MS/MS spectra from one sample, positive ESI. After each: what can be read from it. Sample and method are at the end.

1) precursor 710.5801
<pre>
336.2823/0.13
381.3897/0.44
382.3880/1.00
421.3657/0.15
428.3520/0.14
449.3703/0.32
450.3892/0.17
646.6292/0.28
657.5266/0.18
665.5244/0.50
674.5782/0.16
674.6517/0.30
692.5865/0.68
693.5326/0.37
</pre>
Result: Precursor loses C2H7N to 665.5244. Retention 580 s.

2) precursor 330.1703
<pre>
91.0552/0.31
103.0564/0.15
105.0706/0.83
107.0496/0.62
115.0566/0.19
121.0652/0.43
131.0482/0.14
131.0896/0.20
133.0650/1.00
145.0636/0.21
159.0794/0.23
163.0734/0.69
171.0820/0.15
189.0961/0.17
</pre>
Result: Tentatively c1cc(OCC2CO2)ccc1Cc1ccc(OCC2CO2)cc1 or a related isomer (C19H20O4, [M+NH4]+). Retention 580 s.
Ranked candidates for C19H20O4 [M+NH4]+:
c1cc(OCC2CO2)ccc1Cc1ccc(OCC2CO2)cc1 (0.30)
c1ccc(OCC2CO2)c(Cc2ccccc2OCC2CO2)c1 (0.12)
c1ccc(OCC2CO2)c(Cc2ccc(OCC3CO3)cc2)c1 (0.07)
not listed (0.51)
Peaks:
91.0552: C7H7+
105.0706: C8H9+
107.0496: C7H7O+
121.0652: C8H9O+
131.0482: C9H7O+
133.0650: C9H9O+
145.0636: C10H9O+
159.0794: C11H11O+
171.0820: C12H11O+

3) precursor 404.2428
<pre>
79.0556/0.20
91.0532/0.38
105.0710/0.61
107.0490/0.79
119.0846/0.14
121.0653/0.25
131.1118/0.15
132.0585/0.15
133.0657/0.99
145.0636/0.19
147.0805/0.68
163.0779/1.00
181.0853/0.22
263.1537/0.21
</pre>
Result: C23H34NO5+; most likely C23H33NO5 as [M+H]+. No structure assigned. Retention 580 s.
Peaks:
79.0556: C6H7+
91.0532: C7H7+
105.0710: C8H9+
107.0490: C7H7O+
119.0846: C9H11+
121.0653: C8H9O+
133.0657: C9H9O+
145.0636: C10H9O+
147.0805: C10H11O+
181.0853: C10H13O3+

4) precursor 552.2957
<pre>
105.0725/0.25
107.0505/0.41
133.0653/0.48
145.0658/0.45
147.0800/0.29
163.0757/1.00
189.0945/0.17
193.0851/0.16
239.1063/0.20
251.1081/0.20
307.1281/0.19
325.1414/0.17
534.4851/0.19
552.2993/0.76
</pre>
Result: Ion formula probably C32H42NO7+. Retention 580 s.
Peaks:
107.0505: C7H7O+
133.0653: C9H9O+
145.0658: C10H9O+
147.0800: C10H11O+
163.0757: C10H11O2+
193.0851: C11H13O3+
239.1063: C16H15O2+
251.1081: C17H15O2+
325.1414: C20H21O4+
552.2993: C32H42NO7+ (precursor)

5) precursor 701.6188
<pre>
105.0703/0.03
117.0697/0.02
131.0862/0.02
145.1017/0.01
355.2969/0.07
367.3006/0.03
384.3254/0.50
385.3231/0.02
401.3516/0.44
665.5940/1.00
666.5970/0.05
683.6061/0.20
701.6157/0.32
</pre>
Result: Tentatively CCCCCCC(O)CCCCCCCCCCC(=O)NCc1cccc(CNC(=O)CCCCCCCCCCC(O)CCCCCC)c1 or a related isomer (C44H80N2O4, [M+H]+). Retention 580 s.
Ranked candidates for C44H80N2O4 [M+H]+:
CCCCCCC(O)CCCCCCCCCCC(=O)NCc1cccc(CNC(=O)CCCCCCCCCCC(O)CCCCCC)c1 (0.55)
CCCCCCC(O)CCCCCCCCCCC(=O)NCc1ccc(CNC(=O)CCCCCCCCCCC(O)CCCCCC)cc1 (0.05)
not listed (0.40)
Peaks:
384.3254: C26H42NO+
401.3516: C26H45N2O+
665.5940: C44H77N2O2+ loss of 2 H2O
683.6061: C44H79N2O3+ loss of H2O
701.6157: C44H81N2O4+ (precursor)

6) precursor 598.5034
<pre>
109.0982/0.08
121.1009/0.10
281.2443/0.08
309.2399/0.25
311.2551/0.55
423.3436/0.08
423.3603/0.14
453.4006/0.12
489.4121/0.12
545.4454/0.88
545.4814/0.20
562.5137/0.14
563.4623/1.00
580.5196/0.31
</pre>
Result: C35H68NO6+; most likely C35H64O6 as [M+NH4]+. No structure assigned. Retention 581 s.

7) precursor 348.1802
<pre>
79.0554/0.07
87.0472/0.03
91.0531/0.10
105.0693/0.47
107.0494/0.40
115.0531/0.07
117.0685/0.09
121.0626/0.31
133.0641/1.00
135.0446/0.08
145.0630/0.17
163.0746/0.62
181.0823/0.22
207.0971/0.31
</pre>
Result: C19H26NO5+; most likely C19H22O5 as [M+NH4]+. No structure assigned. Retention 582 s.
Ranked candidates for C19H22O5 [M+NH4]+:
OCC(O)COc1ccc(Cc2ccc(OCC3CO3)cc2)cc1 (0.14)
OCC(O)COc1ccccc1Cc1ccccc1OCC1CO1 (0.06)
OCC(O)COc1ccccc1Cc1ccc(OCC2CO2)cc1 (0.05)
not listed (0.75)
Peaks:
79.0554: C6H7+
91.0531: C7H7+
105.0693: C8H9+
107.0494: C7H7O+
115.0531: C9H7+
117.0685: C9H9+
133.0641: C9H9O+
135.0446: C8H7O2+
163.0746: C10H11O2+

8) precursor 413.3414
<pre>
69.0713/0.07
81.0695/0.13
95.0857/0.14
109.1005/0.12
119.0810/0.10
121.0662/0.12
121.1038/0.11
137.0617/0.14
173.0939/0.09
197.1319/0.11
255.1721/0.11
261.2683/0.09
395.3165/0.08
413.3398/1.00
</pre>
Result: Ion formula probably C28H45O2+. Retention 582 s.

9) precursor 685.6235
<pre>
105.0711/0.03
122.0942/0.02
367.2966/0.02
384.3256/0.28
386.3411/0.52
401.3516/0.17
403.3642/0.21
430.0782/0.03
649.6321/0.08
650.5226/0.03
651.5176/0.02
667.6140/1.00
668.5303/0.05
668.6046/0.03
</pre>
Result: C44H81N2O3+; most likely C44H80N2O3 as [M+H]+. No structure assigned. Likely class: Fatty Acyls. Retention 582 s.
Ranked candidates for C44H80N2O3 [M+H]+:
CCCCCCCCCCCCCCCCCC(=O)NCc1cccc(CNC(=O)CCCCCCCCCCC(O)CCCCCC)c1 (0.23)
CCCCCCCCCCCCCCCCCC(=O)NCc1cccc(CNC(=O)CCCCCCCCCCCCCCCCCO)c1 (in silico) (0.03)
not listed (0.74)
Peaks:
384.3256: C26H42NO+
386.3411: C26H44NO+
401.3516: C26H45N2O+
667.6140: C44H79N2O2+ loss of H2O

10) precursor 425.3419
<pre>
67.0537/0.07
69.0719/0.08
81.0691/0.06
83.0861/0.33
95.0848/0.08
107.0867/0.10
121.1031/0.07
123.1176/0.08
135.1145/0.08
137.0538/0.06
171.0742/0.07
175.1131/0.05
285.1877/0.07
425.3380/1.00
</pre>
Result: [M+H]+ of C29H44O2; best candidate, uncertain: stigmasta-4,22-diene-3,6-dione, CCC(C=CC(C)C1CCC2C3CC(=O)C4=CC(=O)CCC4(C)C3CCC12C)C(C)C. Likely class: Steroids and steroid derivatives. Retention 584 s.
Ranked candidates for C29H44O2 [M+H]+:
stigmasta-4,22-diene-3,6-dione, CCC(C=CC(C)C1CCC2C3CC(=O)C4=CC(=O)CCC4(C)C3CCC12C)C(C)C (0.70)
not listed (0.30)
Peaks:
67.0537: C5H7+
81.0691: C6H9+
83.0861: C6H11+
95.0848: C7H11+
107.0867: C8H11+
123.1176: C9H15+
175.1131: C12H15O+
285.1877: C19H25O2+
425.3380: C29H45O2+ (precursor)

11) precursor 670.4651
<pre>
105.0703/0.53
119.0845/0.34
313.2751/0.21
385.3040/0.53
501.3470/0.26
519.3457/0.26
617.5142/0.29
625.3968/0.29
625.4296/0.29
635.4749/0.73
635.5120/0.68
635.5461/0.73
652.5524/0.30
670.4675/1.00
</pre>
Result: Ion formula probably C40H64NO7+. This scan alone may not settle the call. Retention 585 s.

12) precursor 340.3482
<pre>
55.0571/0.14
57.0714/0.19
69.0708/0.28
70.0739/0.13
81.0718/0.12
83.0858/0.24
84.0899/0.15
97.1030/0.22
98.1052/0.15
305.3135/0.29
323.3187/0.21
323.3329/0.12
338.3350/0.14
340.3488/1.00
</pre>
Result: Composition C22H44NO+; not identified further. What was isolated is the M+2 isotope of that ion. Retention 585 s.

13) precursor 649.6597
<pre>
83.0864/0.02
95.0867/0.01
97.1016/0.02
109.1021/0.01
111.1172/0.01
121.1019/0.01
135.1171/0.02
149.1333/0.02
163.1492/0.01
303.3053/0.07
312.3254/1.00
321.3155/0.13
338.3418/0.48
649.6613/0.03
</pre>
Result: Ion formula probably C42H85N2O2+. Retention 587 s.
Peaks:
303.3053: C22H39+
312.3254: C20H42NO+
321.3155: C22H41O+
338.3418: C22H44NO+
649.6613: C42H85N2O2+ (precursor)

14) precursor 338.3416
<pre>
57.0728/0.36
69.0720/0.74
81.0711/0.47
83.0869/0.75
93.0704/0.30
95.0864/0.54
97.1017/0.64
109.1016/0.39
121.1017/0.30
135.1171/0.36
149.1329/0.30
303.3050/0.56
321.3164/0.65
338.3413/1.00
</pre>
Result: C22H44NO+; most likely C22H43NO as [M+H]+. No structure assigned. Retention 588 s.
Peaks:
81.0711: C6H9+
83.0869: C6H11+
93.0704: C7H9+
95.0864: C7H11+
97.1017: C7H13+
109.1016: C8H13+
121.1017: C9H13+
135.1171: C10H15+
149.1329: C11H17+
303.3050: C22H39+ loss of H2O + NH3
321.3164: C22H41O+ loss of NH3
338.3413: C22H44NO+ (precursor)

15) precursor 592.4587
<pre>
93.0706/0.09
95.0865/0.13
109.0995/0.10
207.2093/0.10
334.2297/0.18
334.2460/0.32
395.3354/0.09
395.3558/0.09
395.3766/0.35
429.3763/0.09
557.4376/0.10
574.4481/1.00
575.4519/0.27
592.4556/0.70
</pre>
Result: Ion formula probably C32H66NO6S+. This scan alone may not settle the call. Retention 591 s.
Ranked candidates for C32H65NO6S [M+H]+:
CCCCCCCCCCCCCCC(O)C(CS(=O)(=O)O)NC(=O)C(O)CCCCCCCCCCCCC (0.25)
CC(C)CCCCCCCCCCCC(O)C(CS(=O)(=O)O)NC(=O)C(O)CCCCCCCCCCC(C)C (0.18)
CCCCCCCCCCCCCCCCCC(O)C(CS(=O)(=O)O)NC(=O)C(O)CCCCCCCCCC (0.03)
CCCCCCCCCCCCCCCC(O)C(CS(=O)(=O)O)NC(=O)C(O)CCCCCCCCCCCC (0.03)
CCCCCCCCCCCCCCCCC(O)C(CS(=O)(=O)O)NC(=O)C(O)CCCCCCCCCCC (0.03)
not listed (0.48)
Peaks:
93.0706: C7H9+
95.0865: C7H11+
207.2093: C15H27+
395.3558: C25H47O3+
574.4481: C32H64NO5S+ loss of H2O
592.4556: C32H66NO6S+ (precursor)

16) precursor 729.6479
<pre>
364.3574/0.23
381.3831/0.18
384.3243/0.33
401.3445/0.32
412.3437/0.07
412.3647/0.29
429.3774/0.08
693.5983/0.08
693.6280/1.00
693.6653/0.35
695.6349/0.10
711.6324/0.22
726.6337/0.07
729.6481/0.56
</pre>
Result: Ion formula probably C46H85N2O4+. This scan alone may not settle the call. Retention 592 s.
Peaks:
364.3574: C24H46NO+
381.3831: C24H49N2O+
384.3243: C26H42NO+
401.3445: C27H45O2+
412.3437: C24H46NO4+
693.6280: C46H81N2O2+ loss of 2 H2O
729.6481: C46H85N2O4+ (precursor)

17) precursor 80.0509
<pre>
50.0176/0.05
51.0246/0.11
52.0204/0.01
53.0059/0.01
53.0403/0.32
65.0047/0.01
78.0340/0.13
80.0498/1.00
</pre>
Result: Composition C5H6N+; not identified further. Retention 593 s.

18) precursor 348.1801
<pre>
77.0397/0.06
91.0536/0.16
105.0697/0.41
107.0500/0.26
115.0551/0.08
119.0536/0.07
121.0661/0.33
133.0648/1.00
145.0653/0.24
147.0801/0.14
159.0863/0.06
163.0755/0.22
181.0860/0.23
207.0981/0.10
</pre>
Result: C19H26NO5+; most likely C19H22O5 as [M+NH4]+. No structure assigned. Retention 594 s.
Ranked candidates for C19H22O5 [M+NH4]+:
OCC(O)COc1ccc(Cc2ccc(OCC3CO3)cc2)cc1 (0.14)
OCC(O)COc1ccccc1Cc1ccccc1OCC1CO1 (0.06)
OCC(O)COc1ccccc1Cc1ccc(OCC2CO2)cc1 (0.05)
not listed (0.75)
Peaks:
77.0397: C6H5+
91.0536: C7H7+
105.0697: C8H9+
107.0500: C7H7O+
115.0551: C9H7+
121.0661: C8H9O+
133.0648: C9H9O+
145.0653: C10H9O+
147.0801: C10H11O+
163.0755: C10H11O2+
181.0860: C10H13O3+

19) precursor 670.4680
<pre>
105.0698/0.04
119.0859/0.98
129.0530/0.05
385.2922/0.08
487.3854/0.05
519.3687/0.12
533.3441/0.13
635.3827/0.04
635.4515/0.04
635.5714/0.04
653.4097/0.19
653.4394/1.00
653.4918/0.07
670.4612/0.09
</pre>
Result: C40H64NO7+; most likely C40H60O7 as [M+NH4]+. No structure assigned. This scan alone may not settle the call. Retention 594 s.
Ranked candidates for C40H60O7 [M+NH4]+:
CCCCCCCCCCCCCCCCCC(=O)OCC(O)C1OC(c2ccc(C)cc2)OC2COC(c3ccc(C)cc3)OC21 (0.27)
not listed (0.73)
Peaks:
119.0859: C9H11+
385.2922: C22H41O5+
519.3687: C31H51O6+
533.3441: C31H49O7+
653.4394: C40H61O7+ loss of NH3
670.4612: C40H64NO7+ (precursor)

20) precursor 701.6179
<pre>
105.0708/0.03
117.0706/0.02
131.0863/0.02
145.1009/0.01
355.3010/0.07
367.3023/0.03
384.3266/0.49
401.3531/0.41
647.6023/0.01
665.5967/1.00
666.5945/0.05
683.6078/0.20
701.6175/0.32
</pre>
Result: Tentatively CCCCCCC(O)CCCCCCCCCCC(=O)NCc1cccc(CNC(=O)CCCCCCCCCCC(O)CCCCCC)c1 or a related isomer (C44H80N2O4, [M+H]+). Retention 594 s.
Ranked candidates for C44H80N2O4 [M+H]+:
CCCCCCC(O)CCCCCCCCCCC(=O)NCc1cccc(CNC(=O)CCCCCCCCCCC(O)CCCCCC)c1 (0.55)
CCCCCCC(O)CCCCCCCCCCC(=O)NCc1ccc(CNC(=O)CCCCCCCCCCC(O)CCCCCC)cc1 (0.05)
not listed (0.40)
Peaks:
355.3010: C25H39O+
384.3266: C26H42NO+
401.3531: C26H45N2O+
665.5967: C44H77N2O2+ loss of 2 H2O
683.6078: C44H79N2O3+ loss of H2O
701.6175: C44H81N2O4+ (precursor)

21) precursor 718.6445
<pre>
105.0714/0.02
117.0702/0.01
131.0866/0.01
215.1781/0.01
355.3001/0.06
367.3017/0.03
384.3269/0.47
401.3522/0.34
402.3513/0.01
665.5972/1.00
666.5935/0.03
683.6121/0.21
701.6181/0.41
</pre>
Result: C44H84N3O4+; most likely C44H80N2O4 as [M+NH4]+. No structure assigned. Retention 594 s.
Ranked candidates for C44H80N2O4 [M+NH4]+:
CCCCCCC(O)CCCCCCCCCCC(=O)NCc1cccc(CNC(=O)CCCCCCCCCCC(O)CCCCCC)c1 (0.30)
CCCCCCC(O)CCCCCCCCCCC(=O)NCc1ccc(CNC(=O)CCCCCCCCCCC(O)CCCCCC)cc1 (0.08)
not listed (0.62)
Peaks:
355.3001: C25H39O+
384.3269: C26H42NO+
401.3522: C26H45N2O+
665.5972: C44H77N2O2+ loss of 2 H2O + NH3
683.6121: C44H79N2O3+ loss of H2O + NH3
701.6181: C44H81N2O4+ loss of NH3

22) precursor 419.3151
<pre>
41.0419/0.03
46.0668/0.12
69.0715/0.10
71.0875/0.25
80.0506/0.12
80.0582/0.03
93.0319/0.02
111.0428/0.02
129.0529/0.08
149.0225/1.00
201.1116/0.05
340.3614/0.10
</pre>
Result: C26H43O4+; most likely C26H42O4 as [M+H]+. No structure assigned. Retention 595 s.
Ranked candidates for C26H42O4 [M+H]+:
Diisononyl phthalate, CC(C)CCCCCCOC(=O)c1ccccc1C(=O)OCCCCCCC(C)C (0.15)
Dinonyl phthalate, CCCCCCCCCOC(=O)c1ccccc1C(=O)OCCCCCCCCC (0.04)
Octyl decyl phthalate, CCCCCCCCCCOC(=O)c1ccccc1C(=O)OCCCCCCCC (0.04)
Bis(3,5,5-trimethylhexyl) phthalate, CC(CCOC(=O)c1ccccc1C(=O)OCCC(C)CC(C)(C)C)CC(C)(C)C (0.03)
not listed (0.74)
Peaks:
149.0225: C8H5O3+
201.1116: C10H17O4+

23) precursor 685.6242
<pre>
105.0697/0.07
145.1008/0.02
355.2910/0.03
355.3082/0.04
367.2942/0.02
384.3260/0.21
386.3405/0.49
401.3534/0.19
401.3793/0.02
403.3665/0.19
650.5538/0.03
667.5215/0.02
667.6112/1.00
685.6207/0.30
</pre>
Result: C44H81N2O3+; most likely C44H80N2O3 as [M+H]+. No structure assigned. Retention 595 s.
Ranked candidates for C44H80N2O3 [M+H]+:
CCCCCCCCCCCCCCCCCC(=O)NCc1cccc(CNC(=O)CCCCCCCCCCC(O)CCCCCC)c1 (0.23)
CCCCCCCCCCCCCCCCCC(=O)NCc1cccc(CNC(=O)CCCCCCCCCCCCCCCCCO)c1 (in silico) (0.03)
not listed (0.74)
Peaks:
105.0697: C8H9+
384.3260: C26H42NO+
386.3405: C26H44NO+
401.3534: C26H45N2O+
403.3665: C26H47N2O+
667.6112: C44H79N2O2+ loss of H2O
685.6207: C44H81N2O3+ (precursor)

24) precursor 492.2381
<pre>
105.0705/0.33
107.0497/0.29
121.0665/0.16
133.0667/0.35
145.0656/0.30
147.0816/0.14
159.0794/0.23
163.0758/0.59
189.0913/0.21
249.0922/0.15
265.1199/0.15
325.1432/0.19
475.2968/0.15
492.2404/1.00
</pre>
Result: C29H34NO6+; most likely C29H30O6 as [M+NH4]+. No structure assigned. Retention 595 s.
Ranked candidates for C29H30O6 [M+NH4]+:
c1ccc(OCC2CO2)c(Cc2cccc(Cc3ccccc3OCC3CO3)c2OCC2CO2)c1 (0.09)
CC(c1ccc(OCC2CO2)cc1)(c1ccc(OCC2CO2)cc1)c1ccc(OCC2CO2)cc1 (0.06)
c1cc(OCC2CO2)ccc1Cc1ccc(Cc2ccc(OCC3CO3)cc2)c(OCC2CO2)c1 (0.04)
not listed (0.81)
Peaks:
105.0705: C8H9+
107.0497: C7H7O+
145.0656: C10H9O+
147.0816: C10H11O+
159.0794: C11H11O+
163.0758: C10H11O2+
189.0913: C12H13O2+
249.0922: C17H13O2+
325.1432: C20H21O4+
492.2404: C29H34NO6+ (precursor)

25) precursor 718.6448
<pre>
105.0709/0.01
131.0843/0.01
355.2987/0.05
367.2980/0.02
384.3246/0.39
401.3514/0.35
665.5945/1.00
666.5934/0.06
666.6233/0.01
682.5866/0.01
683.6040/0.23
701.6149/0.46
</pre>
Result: C44H84N3O4+; most likely C44H80N2O4 as [M+NH4]+. No structure assigned. Retention 595 s.
Ranked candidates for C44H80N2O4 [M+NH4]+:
CCCCCCC(O)CCCCCCCCCCC(=O)NCc1cccc(CNC(=O)CCCCCCCCCCC(O)CCCCCC)c1 (0.30)
CCCCCCC(O)CCCCCCCCCCC(=O)NCc1ccc(CNC(=O)CCCCCCCCCCC(O)CCCCCC)cc1 (0.08)
not listed (0.62)
Peaks:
401.3514: C26H45N2O+
665.5945: C44H77N2O2+ loss of 2 H2O + NH3
666.5934: C43H76N3O2+ loss of CH8O2
683.6040: C44H79N2O3+ loss of H2O + NH3
701.6149: C44H81N2O4+ loss of NH3

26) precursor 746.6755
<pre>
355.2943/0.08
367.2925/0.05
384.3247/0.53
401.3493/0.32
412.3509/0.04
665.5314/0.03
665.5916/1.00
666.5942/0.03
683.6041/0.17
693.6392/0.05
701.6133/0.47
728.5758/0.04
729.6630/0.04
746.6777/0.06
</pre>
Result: Ion formula probably C46H88N3O4+. This ion alone may not settle the call. Retention 595 s.
Peaks:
355.2943: C20H39N2O3+
367.2925: C21H39N2O3+
683.6041: C44H79N2O3+ loss of C2H9NO
701.6133: C44H81N2O4+ loss of C2H7N
746.6777: C46H88N3O4+ (precursor)

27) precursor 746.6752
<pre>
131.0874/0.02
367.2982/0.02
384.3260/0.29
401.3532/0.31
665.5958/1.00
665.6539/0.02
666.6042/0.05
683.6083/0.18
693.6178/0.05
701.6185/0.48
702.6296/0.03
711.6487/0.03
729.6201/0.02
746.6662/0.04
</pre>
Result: Ion formula probably C46H88N3O4+. This ion alone may not settle the call. Retention 597 s.
Peaks:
384.3260: C26H42NO+
401.3532: C26H45N2O+
665.5958: C44H77N2O2+ loss of C2H11NO2
683.6083: C44H79N2O3+ loss of C2H9NO
701.6185: C44H81N2O4+ loss of C2H7N

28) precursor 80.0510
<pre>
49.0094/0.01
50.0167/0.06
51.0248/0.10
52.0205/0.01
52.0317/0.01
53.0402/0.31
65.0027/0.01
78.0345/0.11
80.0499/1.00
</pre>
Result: Composition C5H6N+; not identified further. Retention 598 s.

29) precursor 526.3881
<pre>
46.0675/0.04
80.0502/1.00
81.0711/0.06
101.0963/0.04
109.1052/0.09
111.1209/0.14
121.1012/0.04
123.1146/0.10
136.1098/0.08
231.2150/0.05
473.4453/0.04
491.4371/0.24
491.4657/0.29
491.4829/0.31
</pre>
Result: By mass alone: 81.0711 C6H9+, 80.0502 C5H6N+. Retention 598 s.

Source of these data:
Source given for the study: unidentified soil organisms
MS platform: TripleTOF 5600
Material: soil
Method: positive mode, TripleTOF 5600
Dataset: Nitrogen deposition soil samples
